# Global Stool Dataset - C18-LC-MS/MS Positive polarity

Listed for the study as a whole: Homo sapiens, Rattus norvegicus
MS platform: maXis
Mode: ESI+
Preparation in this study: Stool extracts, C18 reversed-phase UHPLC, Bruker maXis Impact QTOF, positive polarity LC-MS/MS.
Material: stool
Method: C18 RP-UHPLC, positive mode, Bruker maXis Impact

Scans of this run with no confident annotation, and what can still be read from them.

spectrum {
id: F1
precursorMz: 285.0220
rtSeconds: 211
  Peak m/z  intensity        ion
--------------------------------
    92.050       17.5   C6H6N+
   108.045      100.0  C6H6NO+
   109.048        5.0
   130.017       13.5 C4H5ClN3+
   156.012       95.2 C6H6NO2S+
   157.014        8.8
   269.129       12.8
}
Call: Likely Sulfachloropyridazine, Nc1ccc(S(=O)(=O)Nc2ccc(Cl)nn2)cc1 (C10H9ClN4O2S, [M+H]+). (p = 0.89).
Possible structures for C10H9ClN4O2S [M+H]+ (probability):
Sulfachloropyridazine, Nc1ccc(S(=O)(=O)Nc2ccc(Cl)nn2)cc1 0.89
Sulfaclozine, Nc1ccc(S(=O)(=O)Nc2cncc(Cl)n2)cc1 0.04
none of these 0.07

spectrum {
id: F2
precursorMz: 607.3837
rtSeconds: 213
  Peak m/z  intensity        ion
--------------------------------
   116.071        5.6 C5H10NO2+
   169.134       34.3 C9H17N2O+
   197.129       76.1 C10H17N2O2+
   198.132        7.0
   213.124      100.0 C13H15N3+•
   214.127        9.5
   296.198       71.8
   297.200       12.7
   312.193        4.7
   367.270        8.7
   395.266       22.4
   396.269        5.4
}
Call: [M+H]+ of C30H50N6O7; a weak lead is CC(C)C(NC(=O)C1CCCN1)C(=O)NC(C(=O)NC(C(=O)N1CCCC1C(=O)N1CCCC1C(=O)O)C(C)C)C(C)C or something close to it. (p = 0.65).
Possible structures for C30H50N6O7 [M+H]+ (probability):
CC(C)C(NC(=O)C1CCCN1)C(=O)NC(C(=O)NC(C(=O)N1CCCC1C(=O)N1CCCC1C(=O)O)C(C)C)C(C)C 0.65
CC(C)C(N)C(=O)N1CCCC1C(=O)NC(C(=O)NC(C(=O)N1CCCC1C(=O)N1CCCC1C(=O)O)C(C)C)C(C)C (in silico) 0.04
none of these 0.31

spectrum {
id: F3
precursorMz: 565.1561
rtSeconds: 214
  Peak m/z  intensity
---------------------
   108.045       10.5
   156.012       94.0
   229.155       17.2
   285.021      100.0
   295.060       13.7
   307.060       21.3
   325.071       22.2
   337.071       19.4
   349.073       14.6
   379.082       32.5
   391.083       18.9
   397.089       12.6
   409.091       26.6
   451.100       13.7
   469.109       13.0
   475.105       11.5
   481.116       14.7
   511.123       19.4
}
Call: Composition C26H29O14+; not identified further.

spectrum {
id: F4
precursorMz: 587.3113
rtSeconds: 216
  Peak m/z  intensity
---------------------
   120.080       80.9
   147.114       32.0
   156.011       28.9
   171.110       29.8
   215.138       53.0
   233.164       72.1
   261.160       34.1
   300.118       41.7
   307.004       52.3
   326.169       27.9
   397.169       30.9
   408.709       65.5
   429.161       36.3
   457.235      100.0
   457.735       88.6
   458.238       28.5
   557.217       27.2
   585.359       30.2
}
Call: Fragments with one fitting formula: 120.080 C8H10N+.

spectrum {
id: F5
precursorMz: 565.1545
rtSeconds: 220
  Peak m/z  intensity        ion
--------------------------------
   120.078       19.4
   156.009       26.4
   215.139       20.2
   295.058       20.8 C17H11O5+
   307.060       21.3 C18H11O5+
   325.068       62.6 C18H13O6+
   337.068       43.3 C19H13O6+
   349.070       34.0
   355.079       23.3 C19H15O7+
   379.081      100.0
   391.079       67.9
   409.090       72.8
   421.092       21.5 C23H17O8+
   427.102       43.1 C22H19O9+
   439.103       20.9 C23H19O9+
   481.111       45.1 C25H21O10+
   511.121       43.3 C26H23O11+
   529.128       27.2
}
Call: Composition C26H29O14+; not identified further. (p = 1.00)

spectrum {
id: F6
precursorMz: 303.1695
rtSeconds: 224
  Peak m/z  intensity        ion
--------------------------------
   106.064        4.1   C7H8N+
   110.069        5.0
   110.098        5.0
   120.080       11.1  C8H10N+
   121.088        4.5
   124.075       26.3 C7H10NO+
   134.097        5.9
   138.090       23.8
   140.015        5.9
   141.020        5.3
   162.091        5.7 C10H12NO+
   169.133        8.7 C9H17N2O+
   180.101      100.0 C10H14NO2+
   181.103       16.1
   197.125        5.2
}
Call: Tentative composition C17H23N2O3+. (p = 0.53)

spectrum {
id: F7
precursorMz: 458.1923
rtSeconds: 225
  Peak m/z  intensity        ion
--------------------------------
   120.079       21.3
   124.076       13.1 C7H10NO+
   132.079       17.1
   138.091       72.3 C8H12NO+
   159.091       14.1 C10H11N2+
   168.064       22.4 C8H10NO3+
   175.118       13.5
   183.111       19.3
   188.067       12.8
   200.142       30.5 C14H18N+
   265.122       13.2 C18H17O2+
   286.069       18.0 C15H12NO5+
   299.102       63.3 C16H15N2O4+
   303.097       13.7 C15H15N2O5+
   304.083       29.5
   317.113      100.0 C16H17N2O5+
   318.117       16.9
   321.108       22.9 C15H17N2O6+
}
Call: Tentative composition C23H28N3O7+. A better scan would help confirm this. (p = 0.80)

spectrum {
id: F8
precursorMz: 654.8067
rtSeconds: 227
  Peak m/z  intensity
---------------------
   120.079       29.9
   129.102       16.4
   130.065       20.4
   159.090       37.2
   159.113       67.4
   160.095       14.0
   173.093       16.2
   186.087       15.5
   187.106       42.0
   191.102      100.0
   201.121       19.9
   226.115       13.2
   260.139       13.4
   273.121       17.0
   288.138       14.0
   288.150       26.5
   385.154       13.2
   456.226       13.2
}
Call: Fragments with one fitting formula: 130.065 C9H8N+.

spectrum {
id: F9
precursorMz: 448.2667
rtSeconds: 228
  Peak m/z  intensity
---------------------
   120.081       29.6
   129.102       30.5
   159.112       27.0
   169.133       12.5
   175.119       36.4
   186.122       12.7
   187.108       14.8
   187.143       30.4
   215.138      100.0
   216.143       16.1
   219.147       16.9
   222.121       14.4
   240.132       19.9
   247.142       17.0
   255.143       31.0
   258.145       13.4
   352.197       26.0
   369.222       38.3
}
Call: Fragments with one fitting formula: 129.102 C6H13N2O+, 120.081 C8H10N+.

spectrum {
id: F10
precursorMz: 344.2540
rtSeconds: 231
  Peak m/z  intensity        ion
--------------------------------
   110.072       10.2
   120.081        6.9  C8H10N+
   132.101       11.1 C6H14NO2+
   148.041        4.3
   185.164      100.0 C10H21N2O+
   186.169        8.6
   213.158       12.2 C11H21N2O2+
   231.170       14.9 C11H23N2O3+
}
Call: C17H34N3O4+; most likely C17H33N3O4 as [M+H]+. No structure assigned. Class: Polypeptides. (p = 0.99).
Possible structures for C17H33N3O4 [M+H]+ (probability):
Leu-Val-Ile, CCC(C)C(NC(=O)C(NC(=O)C(N)CC(C)C)C(C)C)C(=O)O 0.07
Ile-Val-Ile, CCC(C)C(N)C(=O)NC(C(=O)NC(C(=O)O)C(C)CC)C(C)C 0.04
none of these 0.89

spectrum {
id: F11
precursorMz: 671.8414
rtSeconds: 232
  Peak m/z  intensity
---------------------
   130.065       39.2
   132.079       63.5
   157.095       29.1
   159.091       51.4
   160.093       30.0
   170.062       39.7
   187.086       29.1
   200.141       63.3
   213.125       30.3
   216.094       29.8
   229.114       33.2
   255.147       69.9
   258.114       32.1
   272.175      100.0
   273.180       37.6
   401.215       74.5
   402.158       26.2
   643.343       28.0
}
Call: Fragments with one fitting formula: 159.091 C10H11N2+, 130.065 C9H8N+.

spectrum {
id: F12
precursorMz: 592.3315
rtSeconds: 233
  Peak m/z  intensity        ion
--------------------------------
   110.068       17.5
   120.083       17.5
   136.075       23.9 C8H10NO+
   157.097       17.8 C7H13N2O2+
   167.080       26.3 C8H11N2O2+
   185.093       47.9
   185.162       36.9
   199.180       36.9 C11H23N2O+
   201.125       17.7 C12H15N3+•
   213.159       19.3 C11H21N2O2+
   215.142       20.3 C15H19O+
   227.178       30.7  C17H23+
   228.175       17.1 C16H22N+
   229.153       18.5 C11H21N2O3+
   279.132      100.0 C14H19N2O4+
   298.152       19.0
   366.163       39.8
   367.162       16.8
}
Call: C29H46N5O8+; most likely C29H45N5O8 as [M+H]+. No structure assigned. A better scan would help confirm this. (p = 0.92)

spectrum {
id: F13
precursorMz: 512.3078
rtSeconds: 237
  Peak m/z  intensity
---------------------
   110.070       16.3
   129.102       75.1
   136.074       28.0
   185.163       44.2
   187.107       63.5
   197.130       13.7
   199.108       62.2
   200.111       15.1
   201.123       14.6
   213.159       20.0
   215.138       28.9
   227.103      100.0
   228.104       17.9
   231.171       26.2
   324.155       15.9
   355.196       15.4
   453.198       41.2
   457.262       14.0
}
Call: Fragments with one fitting formula: 129.102 C6H13N2O+, 110.070 C5H8N3+.

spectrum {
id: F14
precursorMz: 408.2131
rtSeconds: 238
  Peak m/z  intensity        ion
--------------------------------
   120.080       83.0  C8H10N+
   121.082       17.8
   127.121       15.5
   129.103       14.6
   130.067       15.4
   136.075      100.0 C8H10NO+
   140.107       18.6 C8H14NO+
   151.120       15.6
   152.105       14.1
   166.086       31.4 C9H12NO2+
   180.102       14.6 C10H14NO2+
   197.127       41.1 C10H17N2O2+
   212.125       14.8
   215.139       58.0 C10H19N2O3+
   216.140       14.5
   236.137       16.7 C12H18N3O2+
   249.157       39.8 C14H21N2O2+
   323.194       15.5 C17H27N2O4+
}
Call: C20H30N3O6+; most likely C20H29N3O6 as [M+H]+. No structure assigned. (p = 0.79).
Possible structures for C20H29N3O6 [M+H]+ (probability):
Glu-Ile-Phe, CCC(C)C(NC(=O)C(N)CCC(=O)O)C(=O)NC(Cc1ccccc1)C(=O)O 0.15
Glu-Leu-Phe, CC(C)CC(NC(=O)C(N)CCC(=O)O)C(=O)NC(Cc1ccccc1)C(=O)O 0.07
none of these 0.78

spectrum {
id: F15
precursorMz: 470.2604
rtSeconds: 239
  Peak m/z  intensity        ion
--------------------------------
   101.071       23.3 C4H9N2O+
   120.081       10.1  C8H10N+
   129.065       11.2 C5H9N2O2+
   132.101       25.4 C6H14NO2+
   136.075       11.8 C8H10NO+
   180.101        9.1 C10H14NO2+
   183.112      100.0 C9H15N2O2+
   184.115       22.9
   197.128       56.6 C10H17N2O2+
   198.128        8.7 C14H16N+
   211.107       27.6 C10H15N2O3+
   215.139        9.6 C10H19N2O3+
   228.133       12.1 C10H18N3O3+
   229.155       23.5 C11H21N2O3+
   242.149       72.3 C11H20N3O3+
   243.134       58.7 C11H19N2O4+
   317.114       11.1
   339.166       24.0 C15H23N4O5+
}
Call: C21H36N5O7+; most likely C21H35N5O7 as [M+H]+. No structure assigned. (p = 0.84).
Possible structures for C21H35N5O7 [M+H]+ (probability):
CC(C)CC(NC(=O)C(CCC(N)=O)NC(=O)C(NC(=O)C1CCC(=O)N1)C(C)C)C(=O)O (in silico) 0.08
CCC(C)C(NC(=O)C(CCC(N)=O)NC(=O)C(NC(=O)C1CCC(=O)N1)C(C)C)C(=O)O (in silico) 0.07
none of these 0.85

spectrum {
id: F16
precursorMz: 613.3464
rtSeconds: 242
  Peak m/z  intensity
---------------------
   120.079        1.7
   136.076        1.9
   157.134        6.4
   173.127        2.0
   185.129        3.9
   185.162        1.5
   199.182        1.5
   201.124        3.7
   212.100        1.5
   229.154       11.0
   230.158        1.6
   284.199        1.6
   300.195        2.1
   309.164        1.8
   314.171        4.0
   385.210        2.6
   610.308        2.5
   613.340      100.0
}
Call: Fragments with one fitting formula: 136.076 C8H10NO+.

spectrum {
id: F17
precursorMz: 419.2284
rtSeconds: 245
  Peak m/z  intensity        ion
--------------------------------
   110.070        7.6
   125.107        7.3 C7H13N2+
   129.101       12.4 C6H13N2O+
   130.065        9.0   C9H8N+
   132.080        6.4  C9H10N+
   142.123       13.0 C8H16NO+
   144.079        7.7
   146.060       20.7  C9H8NO+
   147.063        9.2
   152.106       14.3 C9H14NO+
   159.092       28.0 C10H11N2+
   185.070        7.8 C11H9N2O+
   187.143       20.2 C9H19N2O2+
   188.070      100.0 C11H10NO2+
   189.072       10.6
   205.097       32.7 C11H13N2O2+
   215.137        8.7
   306.144       22.9 C15H20N3O4+
}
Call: C21H31N4O5+; most likely C21H30N4O5 as [M+H]+. No structure assigned. (p = 0.95).
Possible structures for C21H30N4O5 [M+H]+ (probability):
CCC(C)C(N)C(=O)NC(C(=O)NC(Cc1c[nH]c2ccccc12)C(=O)O)C(C)O 0.07
CC(C)CC(N)C(=O)NC(C(=O)NC(Cc1c[nH]c2ccccc12)C(=O)O)C(C)O 0.04
none of these 0.89

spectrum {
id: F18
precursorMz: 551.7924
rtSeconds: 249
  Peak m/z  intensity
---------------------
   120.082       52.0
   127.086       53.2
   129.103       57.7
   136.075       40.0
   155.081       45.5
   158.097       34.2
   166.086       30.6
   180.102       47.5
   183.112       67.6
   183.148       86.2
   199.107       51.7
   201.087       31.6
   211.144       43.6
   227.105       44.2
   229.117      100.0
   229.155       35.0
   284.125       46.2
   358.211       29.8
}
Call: Fragments with one fitting formula: 129.103 C6H13N2O+.

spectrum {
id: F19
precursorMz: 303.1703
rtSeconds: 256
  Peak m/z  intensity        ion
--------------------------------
    94.065       12.2   C6H8N+
   105.069       13.7    C8H9+
   120.079       14.3
   123.073       17.6
   124.074       16.8
   125.080       11.9
   134.118       12.6
   138.091       20.4 C8H12NO+
   143.118       11.0 C7H15N2O+
   164.069       15.5 C9H10NO2+
   166.087       17.3
   171.068       12.3 C11H9NO+•
   180.100      100.0 C10H14NO2+
   182.073       11.9 C13H10O+•
   183.110       29.6
   189.055       23.5
   204.094       11.0
   233.127       12.7 C13H17N2O2+
}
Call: C17H23N2O3+; most likely C17H22N2O3 as [M+H]+. No structure assigned. (p = 0.84)

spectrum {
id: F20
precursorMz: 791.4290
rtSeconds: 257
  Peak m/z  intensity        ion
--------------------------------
   167.081       13.0 C8H11N2O2+
   173.128       15.3 C8H17N2O2+
   185.091       18.7 C8H13N2O3+
   187.107        9.6 C8H15N2O3+
   201.122       31.5
   256.128        7.7 C11H18N3O4+
   256.164        7.6
   265.153        8.8 C14H21N2O3+
   266.150       19.8 C13H20N3O3+
   272.160       38.8
   284.160       35.2
   343.198       21.3
   449.238      100.0
   450.242       14.6
   520.276       14.5
   608.342       12.1
   626.351        9.8
   791.426       20.4 C37H59N8O11+ precursor
}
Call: [M+H]+ of C37H58N8O11; a weak lead is CC(NC(=O)C(NC(=O)C(N)C(C)O)C(C)C)C(=O)NC(C)C(=O)N1CCCC1C(=O)NC(CO)C(=O)NC(C(=O)NC(Cc1ccccc1)C(=O)O)C(C)C or something close to it. (p = 0.52).
Possible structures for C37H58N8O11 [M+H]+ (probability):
CC(NC(=O)C(NC(=O)C(N)C(C)O)C(C)C)C(=O)NC(C)C(=O)N1CCCC1C(=O)NC(CO)C(=O)NC(C(=O)NC(Cc1ccccc1)C(=O)O)C(C)C 0.39
none of these 0.61

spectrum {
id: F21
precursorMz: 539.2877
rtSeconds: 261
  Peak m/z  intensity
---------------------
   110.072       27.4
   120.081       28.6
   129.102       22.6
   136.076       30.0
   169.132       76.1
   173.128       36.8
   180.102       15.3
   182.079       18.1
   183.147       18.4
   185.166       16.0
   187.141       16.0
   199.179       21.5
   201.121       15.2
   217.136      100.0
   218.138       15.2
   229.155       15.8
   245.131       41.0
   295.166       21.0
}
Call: Fragments with one fitting formula: 136.076 C8H10NO+, 129.102 C6H13N2O+, 120.081 C8H10N+.

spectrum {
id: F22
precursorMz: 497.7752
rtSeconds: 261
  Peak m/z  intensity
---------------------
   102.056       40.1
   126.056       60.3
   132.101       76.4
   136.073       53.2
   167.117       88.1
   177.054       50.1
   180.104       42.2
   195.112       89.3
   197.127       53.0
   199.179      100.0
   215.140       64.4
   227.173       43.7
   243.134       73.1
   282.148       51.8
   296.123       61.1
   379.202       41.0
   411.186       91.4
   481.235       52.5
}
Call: Fragments with one fitting formula: 126.056 C6H8NO2+.

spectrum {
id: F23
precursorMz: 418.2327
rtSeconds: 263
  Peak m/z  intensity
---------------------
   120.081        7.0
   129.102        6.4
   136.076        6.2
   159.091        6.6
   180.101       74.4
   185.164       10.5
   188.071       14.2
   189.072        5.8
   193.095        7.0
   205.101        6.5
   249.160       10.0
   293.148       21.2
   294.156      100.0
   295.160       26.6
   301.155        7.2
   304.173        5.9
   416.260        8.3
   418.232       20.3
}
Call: Fragments with one fitting formula: 159.091 C10H11N2+, 136.076 C8H10NO+, 129.102 C6H13N2O+, 120.081 C8H10N+.

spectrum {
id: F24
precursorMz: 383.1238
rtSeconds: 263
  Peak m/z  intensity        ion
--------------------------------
   120.079        4.6
   129.100        4.3
   156.076        5.3
   180.101       14.7 C10H14NO2+
   181.106       10.0
   207.115        4.4  C16H15+
   245.089        4.9
   276.125        4.3
   291.110        6.7 C18H15N2O2+
   298.165        4.3
   319.106        4.6 C19H15N2O3+
   347.102      100.0 C20H15N2O4+
   348.105       25.6
   349.106        8.7
   365.113       59.0 C20H17N2O5+
   366.115       11.2
   367.122        5.5
   383.123       13.2 C20H19N2O6+ precursor
}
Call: Tentative composition C20H19N2O6+. (p = 0.66)

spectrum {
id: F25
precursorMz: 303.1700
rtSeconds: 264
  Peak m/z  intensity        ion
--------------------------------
    91.060       10.6
   120.079       24.4
   122.056        8.8
   124.076       34.4 C7H10NO+
   130.064        8.9
   134.097        9.4  C9H12N+
   138.091       19.4 C8H12NO+
   162.056        8.6
   162.089       15.0
   179.090        8.1
   180.102      100.0 C10H14NO2+
   181.105       23.5
   183.091        9.0 C12H11N2+
   228.099        8.8
   239.110       11.8
   255.113       10.3 C15H15N2O2+
   256.102        8.7
   288.100        9.9
}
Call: C17H23N2O3+; most likely C17H22N2O3 as [M+H]+. No structure assigned. (p = 0.84)
